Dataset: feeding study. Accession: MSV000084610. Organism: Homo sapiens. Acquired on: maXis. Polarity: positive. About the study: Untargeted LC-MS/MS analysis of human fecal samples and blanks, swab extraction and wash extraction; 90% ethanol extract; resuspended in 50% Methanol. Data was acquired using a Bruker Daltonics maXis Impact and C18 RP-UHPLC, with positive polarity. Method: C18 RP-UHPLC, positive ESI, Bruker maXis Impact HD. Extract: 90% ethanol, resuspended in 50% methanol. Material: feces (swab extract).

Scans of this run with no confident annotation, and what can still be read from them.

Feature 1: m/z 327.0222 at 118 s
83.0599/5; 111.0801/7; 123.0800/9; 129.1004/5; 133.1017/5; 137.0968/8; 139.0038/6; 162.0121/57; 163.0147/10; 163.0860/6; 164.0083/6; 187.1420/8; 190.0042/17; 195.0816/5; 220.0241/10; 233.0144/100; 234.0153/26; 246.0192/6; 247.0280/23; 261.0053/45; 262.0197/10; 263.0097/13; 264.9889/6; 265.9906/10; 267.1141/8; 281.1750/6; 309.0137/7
Tentative formulas, best first: C11H11N4O4S2+ (score 0.33, explains 90%). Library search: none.

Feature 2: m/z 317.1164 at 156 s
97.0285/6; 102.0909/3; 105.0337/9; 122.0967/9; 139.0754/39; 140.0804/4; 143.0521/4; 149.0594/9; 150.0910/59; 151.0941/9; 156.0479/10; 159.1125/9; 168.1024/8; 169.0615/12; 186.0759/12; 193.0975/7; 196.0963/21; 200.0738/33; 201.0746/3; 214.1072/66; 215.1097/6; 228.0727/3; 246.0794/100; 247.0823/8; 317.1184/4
Tentative formulas, best first: C13H21N2O5S+ (score 0.10, explains 93%). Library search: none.

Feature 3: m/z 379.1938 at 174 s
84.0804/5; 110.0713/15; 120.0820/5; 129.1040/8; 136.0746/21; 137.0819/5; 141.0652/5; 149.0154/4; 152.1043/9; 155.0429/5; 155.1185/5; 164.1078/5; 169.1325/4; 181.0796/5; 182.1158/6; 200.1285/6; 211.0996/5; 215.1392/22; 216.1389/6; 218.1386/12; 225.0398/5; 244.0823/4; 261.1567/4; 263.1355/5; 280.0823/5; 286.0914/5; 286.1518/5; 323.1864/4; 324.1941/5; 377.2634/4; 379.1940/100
By mass alone: 129.1040 C6H13N2O+, 84.0804 C5H10N+. Formula: undetermined. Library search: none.
